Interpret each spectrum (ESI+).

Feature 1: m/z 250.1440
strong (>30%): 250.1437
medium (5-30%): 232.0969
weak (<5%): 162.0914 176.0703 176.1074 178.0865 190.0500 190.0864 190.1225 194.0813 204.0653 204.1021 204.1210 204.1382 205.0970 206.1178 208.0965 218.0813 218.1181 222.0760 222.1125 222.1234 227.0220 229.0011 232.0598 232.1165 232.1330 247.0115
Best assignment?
Mass differences fit H2O to 232.1330, C2H4 to 222.1125, C2H6O to 204.1021, C2H4O2 to 190.1225. Peaks explained: 232.1330 C14H18NO2+, 204.1021 C12H14NO2+, 176.1074 C11H14NO+. Ion formula C14H20NO3+; adduct and structure open. Elutes at 3.0 min.

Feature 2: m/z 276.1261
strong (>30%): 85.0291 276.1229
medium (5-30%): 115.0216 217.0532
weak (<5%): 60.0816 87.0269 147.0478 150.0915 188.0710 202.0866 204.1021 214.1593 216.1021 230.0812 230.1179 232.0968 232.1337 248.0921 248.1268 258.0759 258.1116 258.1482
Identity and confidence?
Mass differences fit C3H9N to 217.0532. Low-mass fragments fit 85.0291 C4H5O2+, 60.0816 C3H10N+. Often a marker: 85.0291 (the acylcarnitine marker); isomers are possible. Formula candidates: C12H22NO4S+ (52% of fragment height). If right, neutral C12H21NO4S, [M+H]+. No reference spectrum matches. Elutes at 3.0 min.

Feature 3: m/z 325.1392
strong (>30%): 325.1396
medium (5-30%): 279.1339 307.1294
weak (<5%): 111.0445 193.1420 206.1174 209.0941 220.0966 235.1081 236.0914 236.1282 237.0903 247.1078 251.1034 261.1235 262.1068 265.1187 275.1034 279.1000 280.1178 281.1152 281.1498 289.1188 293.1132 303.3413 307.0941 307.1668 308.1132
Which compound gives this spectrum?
Mass differences fit H2O to 307.1294, CH4O to 293.1132, CH2O2 to 279.1339, C2H4O2 to 265.1187. Assigned ions: 307.1294 C15H19N2O5+, 279.1339 C14H19N2O4+. Ion C15H21N2O6+, likely [M+H]+ of C15H20N2O6; structure open. Elutes at 3.0 min.

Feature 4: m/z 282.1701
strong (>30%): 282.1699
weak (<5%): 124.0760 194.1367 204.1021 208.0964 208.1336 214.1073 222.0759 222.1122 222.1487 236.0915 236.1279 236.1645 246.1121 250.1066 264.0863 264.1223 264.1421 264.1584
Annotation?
Mass differences fit CH2O2 to 236.1645, C2H6O to 236.1279, C2H4O2 to 222.1487, C5H8 to 214.1073. Peaks explained: 222.1487 C13H20NO2+, 208.1336 C12H18NO2+. Ion C15H24NO4+, likely [M+H]+ of C15H23NO4; structure open. Elutes at 3.0 min.

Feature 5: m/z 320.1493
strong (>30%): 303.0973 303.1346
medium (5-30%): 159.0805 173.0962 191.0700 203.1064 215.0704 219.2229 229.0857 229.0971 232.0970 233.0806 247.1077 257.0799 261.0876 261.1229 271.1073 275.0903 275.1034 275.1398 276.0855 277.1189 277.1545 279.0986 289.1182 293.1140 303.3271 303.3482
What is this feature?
Mass differences fit C3H9NO2 to 229.0857. Peaks explained: 232.0970 C13H14NO3+, 229.0857 C14H13O3+, 159.0805 C11H11O+. Best ion formula, uncertain: C17H22NO5+. Much of the strong signal is not assigned to this ion. Elutes at 3.1 min.

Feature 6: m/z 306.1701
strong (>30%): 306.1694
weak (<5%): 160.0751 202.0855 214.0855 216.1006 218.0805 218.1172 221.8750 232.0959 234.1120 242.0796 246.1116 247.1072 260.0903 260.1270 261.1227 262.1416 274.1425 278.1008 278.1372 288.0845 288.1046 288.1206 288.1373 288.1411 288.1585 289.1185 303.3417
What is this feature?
Best ion formula, uncertain: C17H24NO4+. Elutes at 3.1 min.

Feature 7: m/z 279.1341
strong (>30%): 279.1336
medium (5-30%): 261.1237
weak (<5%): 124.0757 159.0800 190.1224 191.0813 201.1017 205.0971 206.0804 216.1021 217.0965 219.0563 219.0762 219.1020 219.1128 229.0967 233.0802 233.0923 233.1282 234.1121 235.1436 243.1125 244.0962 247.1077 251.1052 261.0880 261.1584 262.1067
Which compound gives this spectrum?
Mass differences fit H2O to 261.1237, CH4O to 247.1077, CH2O2 to 233.1282, C2H4O2 to 219.1128. Fragment formulas: 261.1237 C14H17N2O3+, 247.1077 C13H15N2O3+, 233.0923 C12H13N2O3+, 219.1128 C12H15N2O2+, 205.0971 C11H13N2O2+, 124.0757 C7H10NO+. Best ion formula, uncertain: C14H19N2O4+. Elutes at 3.1 min.

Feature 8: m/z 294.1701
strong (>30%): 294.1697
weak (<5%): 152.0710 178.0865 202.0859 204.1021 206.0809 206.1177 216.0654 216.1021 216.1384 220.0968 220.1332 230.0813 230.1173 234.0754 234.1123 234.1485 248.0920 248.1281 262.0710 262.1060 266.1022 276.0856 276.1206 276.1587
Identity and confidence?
Mass differences fit C2H6O to 248.1281. Assigned ions: 248.1281 C14H18NO3+, 220.1332 C13H18NO2+, 220.0968 C12H14NO3+, 178.0865 C10H12NO2+. Best ion formula, uncertain: C16H24NO4+. Elutes at 3.1 min.

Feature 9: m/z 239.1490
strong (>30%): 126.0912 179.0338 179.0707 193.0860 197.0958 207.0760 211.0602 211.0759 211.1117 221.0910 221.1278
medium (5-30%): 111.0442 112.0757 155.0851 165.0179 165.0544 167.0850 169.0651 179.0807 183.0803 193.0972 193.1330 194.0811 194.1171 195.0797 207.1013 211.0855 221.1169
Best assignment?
Low-mass fragments fit 112.0757 C6H10NO+. No formula scored well. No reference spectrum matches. Elutes at 3.1 min.

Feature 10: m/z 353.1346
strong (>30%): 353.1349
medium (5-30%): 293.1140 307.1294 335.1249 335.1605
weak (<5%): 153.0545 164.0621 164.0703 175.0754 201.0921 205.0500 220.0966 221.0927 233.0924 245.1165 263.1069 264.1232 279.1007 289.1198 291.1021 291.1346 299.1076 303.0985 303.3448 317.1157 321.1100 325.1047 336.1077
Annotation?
Mass differences fit H2O to 335.1249, CH4O to 321.1100, CH2O2 to 307.1294, C2H4O2 to 293.1140. Best ion formula, uncertain: C16H21N2O7+. This scan alone may not settle the call. Elutes at 3.2 min.

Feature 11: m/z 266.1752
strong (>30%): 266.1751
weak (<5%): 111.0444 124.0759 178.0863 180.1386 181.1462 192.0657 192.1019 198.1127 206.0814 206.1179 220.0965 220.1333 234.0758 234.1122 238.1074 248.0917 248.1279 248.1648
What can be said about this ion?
Mass differences fit H2O to 248.1648, C2H6O to 220.1333, C5H8 to 198.1127. Main product ions: 248.1648 C15H22NO2+, 198.1127 C10H16NO3+, 124.0759 C7H10NO+, 111.0444 C6H7O2+. Best ion formula, uncertain: C15H24NO3+. Elutes at 3.2 min.

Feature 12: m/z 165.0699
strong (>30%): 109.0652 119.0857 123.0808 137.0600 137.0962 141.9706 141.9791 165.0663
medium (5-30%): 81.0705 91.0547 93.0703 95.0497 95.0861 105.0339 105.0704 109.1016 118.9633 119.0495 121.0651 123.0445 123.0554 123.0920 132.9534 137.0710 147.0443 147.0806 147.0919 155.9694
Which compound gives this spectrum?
Low-mass fragments fit 91.0547 C7H7+. Often a marker: 91.0547 (benzyl or tropylium); isomers are possible. No formula scored well. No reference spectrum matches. Elutes at 3.2 min.

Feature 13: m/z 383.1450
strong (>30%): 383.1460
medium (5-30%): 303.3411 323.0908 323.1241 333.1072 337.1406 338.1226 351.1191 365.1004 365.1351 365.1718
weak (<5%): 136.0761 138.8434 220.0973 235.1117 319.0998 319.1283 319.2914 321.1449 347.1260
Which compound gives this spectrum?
Mass differences fit H2O to 365.1351, CH4O to 351.1191, CH2O2 to 337.1406, C2H4O2 to 323.1241. Best ion formula, uncertain: C17H23N2O8+. Another ion of the same compound would help confirm this. Elutes at 3.3 min.

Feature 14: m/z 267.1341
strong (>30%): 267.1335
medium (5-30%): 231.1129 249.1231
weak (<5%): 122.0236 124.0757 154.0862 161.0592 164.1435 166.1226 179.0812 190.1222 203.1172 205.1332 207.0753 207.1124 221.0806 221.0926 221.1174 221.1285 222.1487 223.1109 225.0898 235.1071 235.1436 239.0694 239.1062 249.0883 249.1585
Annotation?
Mass differences fit H2O to 249.1231, 2 H2O to 231.1129, CH2O2 to 221.1285, C2H6O to 221.0926. Peaks explained: 231.1129 C13H15N2O2+, 221.1285 C12H17N2O2+, 221.0926 C11H13N2O3+, 179.0812 C9H11N2O2+, 166.1226 C10H16NO+, 122.0236 C6H4NO2+. Ion formula C13H19N2O4+; adduct and structure open. Elutes at 3.3 min.

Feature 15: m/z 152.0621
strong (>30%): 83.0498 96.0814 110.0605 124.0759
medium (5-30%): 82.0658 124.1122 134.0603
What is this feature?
No formula scored well. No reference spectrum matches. Elutes at 3.4 min.

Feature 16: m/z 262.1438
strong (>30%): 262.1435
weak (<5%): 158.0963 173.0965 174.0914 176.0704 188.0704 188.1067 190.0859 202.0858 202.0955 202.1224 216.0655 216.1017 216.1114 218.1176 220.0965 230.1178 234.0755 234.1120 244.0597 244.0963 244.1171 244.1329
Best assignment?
Mass differences fit H2O to 244.1329, C3H6 to 220.0965, C2H6O to 216.1017, C2H4O2 to 202.1224. Fragments: 218.1176 C13H16NO2+, 216.1017 C13H14NO2+, 202.1224 C13H16NO+, 188.1067 C12H14NO+. Ion formula C15H20NO3+; adduct and structure open. Elutes at 3.4 min.

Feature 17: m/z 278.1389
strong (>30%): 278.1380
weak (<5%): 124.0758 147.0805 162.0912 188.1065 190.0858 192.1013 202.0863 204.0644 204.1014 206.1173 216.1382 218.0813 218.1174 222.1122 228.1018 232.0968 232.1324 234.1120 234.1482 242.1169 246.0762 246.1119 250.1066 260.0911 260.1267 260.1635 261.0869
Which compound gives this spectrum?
Mass differences fit C2H6O to 232.0968, C2H4O2 to 218.1174. Best ion formula, uncertain: C15H20NO4+. This spectrum alone may not be enough to confirm it. Elutes at 3.4 min.

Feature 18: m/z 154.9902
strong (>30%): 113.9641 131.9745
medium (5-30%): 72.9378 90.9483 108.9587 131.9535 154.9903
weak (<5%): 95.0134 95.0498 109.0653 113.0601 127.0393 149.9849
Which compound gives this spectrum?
Likely inorganic or metal-containing ion. Elutes at 3.4 min.

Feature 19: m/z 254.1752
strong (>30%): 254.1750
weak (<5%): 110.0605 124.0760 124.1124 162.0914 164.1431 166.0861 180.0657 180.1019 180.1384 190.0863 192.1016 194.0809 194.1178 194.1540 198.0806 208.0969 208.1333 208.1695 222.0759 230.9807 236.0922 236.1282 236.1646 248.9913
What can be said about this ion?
Mass differences fit H2O to 236.1646, CH2O2 to 208.1695, C2H6O to 208.1333, C2H4O2 to 194.1540. Best ion formula, uncertain: C14H24NO3+. This spectrum alone may not be enough to confirm it. Elutes at 3.4 min.

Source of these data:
Listed for the study as a whole: Synechococcus, environmental samples
Acquired on: Orbitrap QExactive HF
Preparation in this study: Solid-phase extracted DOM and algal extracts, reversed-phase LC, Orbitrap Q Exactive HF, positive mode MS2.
Material: marine DOM
Title: DOM Interlab-LCMS 2021 - lab15
Repository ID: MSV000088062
